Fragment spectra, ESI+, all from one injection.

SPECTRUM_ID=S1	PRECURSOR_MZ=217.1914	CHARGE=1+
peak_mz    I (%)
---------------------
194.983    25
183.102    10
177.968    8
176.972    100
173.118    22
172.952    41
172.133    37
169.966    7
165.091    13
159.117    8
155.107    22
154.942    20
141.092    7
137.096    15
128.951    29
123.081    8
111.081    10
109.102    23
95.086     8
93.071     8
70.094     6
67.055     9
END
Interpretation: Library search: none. No formula scored well. Neutral losses: C2H7N to 172.133. Fragments with one fitting formula: 172.133 C9H18NO2+, 109.102 C8H13+. Observed at 182 s.

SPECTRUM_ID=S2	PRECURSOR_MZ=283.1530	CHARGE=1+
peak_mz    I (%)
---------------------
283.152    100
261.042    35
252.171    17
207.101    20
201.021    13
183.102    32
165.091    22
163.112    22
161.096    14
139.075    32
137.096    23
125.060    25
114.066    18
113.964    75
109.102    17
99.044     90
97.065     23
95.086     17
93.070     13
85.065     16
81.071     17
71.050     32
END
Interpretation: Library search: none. No formula scored well. Neutral losses: C6H10O4 to 137.096. Fragments with one fitting formula: 163.112 C11H15O+, 161.096 C11H13O+, 137.096 C9H13O+, 125.060 C7H9O2+, 114.066 C4H8N3O+, 109.102 C8H13+, 99.044 C5H7O2+, 97.065 C6H9O+, 95.086 C7H11+, 93.070 C7H9+, 85.065 C5H9O+, 81.071 C6H9+. Observed at 181 s.

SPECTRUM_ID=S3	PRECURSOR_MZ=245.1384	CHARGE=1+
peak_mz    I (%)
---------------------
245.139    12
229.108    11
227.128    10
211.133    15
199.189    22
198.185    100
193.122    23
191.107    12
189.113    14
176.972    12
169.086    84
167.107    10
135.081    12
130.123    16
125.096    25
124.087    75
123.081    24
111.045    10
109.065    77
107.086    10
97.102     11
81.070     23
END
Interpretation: Ion formula probably C12H21O5+. Observed at 177 s.
Assigned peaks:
  81.070 C6H9+ loss of C6H12O5
  97.102 C7H13+ loss of C5H8O5
  107.086 C8H11+ loss of C4H10O5
  109.065 C7H9O+ loss of C5H12O4
  111.045 C6H7O2+ loss of C6H14O3
  123.081 C8H11O+ loss of C4H10O4
  125.096 C8H13O+ loss of C4H8O4
  135.081 C9H11O+ loss of C3H10O4
  167.107 C10H15O2+ loss of C2H6O3
  169.086 C9H13O3+ loss of C3H8O2
  189.113 C9H17O4+ loss of C3H4O
  191.107 C12H15O2+ loss of 3 H2O
  227.128 C12H19O4+ loss of H2O
  229.108 C11H17O5+ loss of CH4
  245.139 precursor

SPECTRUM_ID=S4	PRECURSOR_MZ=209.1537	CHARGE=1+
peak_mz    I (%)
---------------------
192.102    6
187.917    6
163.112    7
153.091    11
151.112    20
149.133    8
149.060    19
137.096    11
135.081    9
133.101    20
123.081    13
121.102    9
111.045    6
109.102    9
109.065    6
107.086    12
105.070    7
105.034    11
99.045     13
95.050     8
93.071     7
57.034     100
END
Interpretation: C13H21O2+; most likely C13H20O2 as [M+H]+. No structure assigned. Observed at 175 s.
Assigned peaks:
  57.034 C3H5O+ loss of C10H16O
  93.071 C7H9+ loss of C6H12O2
  95.050 C6H7O+ loss of C7H14O
  99.045 C5H7O2+ loss of C8H14
  105.034 C7H5O+ loss of C6H16O
  105.070 C8H9+ loss of C5H12O2
  107.086 C8H11+ loss of C5H10O2
  109.065 C7H9O+ loss of C6H12O
  109.102 C8H13+ loss of C5H8O2
  111.045 C6H7O2+ loss of C7H14
  121.102 C9H13+ loss of C4H8O2
  123.081 C8H11O+ loss of C5H10O
  133.101 C10H13+ loss of C3H8O2
  135.081 C9H11O+ loss of C4H10O
  137.096 C9H13O+ loss of C4H8O
  149.133 C11H17+ loss of C2H4O2
  151.112 C10H15O+ loss of C3H6O
  153.091 C9H13O2+ loss of C4H8
  163.112 C11H15O+ loss of C2H6O

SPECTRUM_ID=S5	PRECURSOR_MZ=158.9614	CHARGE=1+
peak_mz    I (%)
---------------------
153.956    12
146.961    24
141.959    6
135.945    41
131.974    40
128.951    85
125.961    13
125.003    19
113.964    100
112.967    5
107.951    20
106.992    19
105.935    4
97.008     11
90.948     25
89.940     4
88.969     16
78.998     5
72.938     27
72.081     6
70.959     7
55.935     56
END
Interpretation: Reads as inorganic or metal-containing ion. Observed at 172 s.

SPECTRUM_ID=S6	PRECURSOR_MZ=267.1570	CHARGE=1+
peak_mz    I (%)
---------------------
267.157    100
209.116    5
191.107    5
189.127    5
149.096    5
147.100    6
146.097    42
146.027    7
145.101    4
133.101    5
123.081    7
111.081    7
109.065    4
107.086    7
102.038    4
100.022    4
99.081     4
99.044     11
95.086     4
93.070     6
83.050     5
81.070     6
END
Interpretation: Ion formula probably C13H24NaO4+. The call may need more than this one scan. Observed at 173 s.
Candidates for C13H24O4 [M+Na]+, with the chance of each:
  Brassylic acid, O=C(O)CCCCCCCCCCCC(=O)O: 0.16
  something else: 0.84
Assigned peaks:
  81.070 C6H9+ loss of C7H15NaO4
  83.050 C5H7O+ loss of C8H17NaO3
  93.070 C7H9+ loss of C6H15NaO4
  95.086 C7H11+ loss of C6H13NaO4
  99.044 C5H7O2+ loss of C8H17NaO2
  99.081 C6H11O+ loss of C7H13NaO3
  107.086 C8H11+ loss of C5H13NaO4
  109.065 C7H9O+ loss of C6H15NaO3
  111.081 C7H11O+ loss of C6H13NaO3
  123.081 C8H11O+ loss of C5H13NaO3
  133.101 C10H13+ loss of C3H11NaO4
  145.101 C11H13+ loss of C2H11NaO4
  149.096 C10H13O+ loss of C3H11NaO3
  189.127 C13H17O+ loss of H7NaO3
  209.116 C10H18NaO3+ loss of C3H6O
  267.157 precursor

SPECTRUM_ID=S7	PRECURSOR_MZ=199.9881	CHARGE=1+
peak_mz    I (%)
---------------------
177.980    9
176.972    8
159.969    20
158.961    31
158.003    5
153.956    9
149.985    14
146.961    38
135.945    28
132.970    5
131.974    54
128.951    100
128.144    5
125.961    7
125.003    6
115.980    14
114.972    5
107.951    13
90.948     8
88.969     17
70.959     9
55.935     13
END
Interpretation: Reads as inorganic or metal-containing ion. Observed at 181 s.

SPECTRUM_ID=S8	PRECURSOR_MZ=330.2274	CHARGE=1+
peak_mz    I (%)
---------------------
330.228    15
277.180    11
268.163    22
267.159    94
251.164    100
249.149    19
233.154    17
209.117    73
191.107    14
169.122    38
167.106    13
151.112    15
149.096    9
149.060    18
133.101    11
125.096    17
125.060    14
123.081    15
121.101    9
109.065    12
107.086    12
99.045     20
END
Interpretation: C17H32NO5+; most likely C17H28O5 as [M+NH4]+. No structure assigned. Observed at 179 s.
Candidates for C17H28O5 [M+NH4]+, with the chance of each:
  Arteether, CCOC1OC2OC3(C)CCC4C(C)CCC(C1C)C24OO3: 0.22
  something else: 0.78
Assigned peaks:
  99.045 C5H7O2+
  107.086 C8H11+
  109.065 C7H9O+
  121.101 C9H13+
  123.081 C8H11O+
  125.060 C7H9O2+
  125.096 C8H13O+
  133.101 C10H13+ loss of C7H19NO5
  149.060 C9H9O2+ loss of C8H23NO3
  149.096 C10H13O+ loss of C7H19NO4
  151.112 C10H15O+ loss of C7H17NO4
  167.106 C10H15O2+ loss of C7H17NO3
  169.122 C10H17O2+ loss of C7H15NO3
  233.154 C15H21O2+ loss of C2H11NO3
  249.149 C15H21O3+ loss of C2H11NO2
  251.164 C15H23O3+ loss of C2H9NO2
  267.159 C15H23O4+ loss of C2H9NO
  277.180 C17H25O3+ loss of 2 H2O + NH3
  330.228 precursor

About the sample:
Organism or sample type: Homo sapiens
MS platform: Q Exactive
Study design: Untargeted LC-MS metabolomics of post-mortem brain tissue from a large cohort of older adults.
Run details: material: brain tissue
Project: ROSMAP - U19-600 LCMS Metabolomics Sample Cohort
Keywords: brain
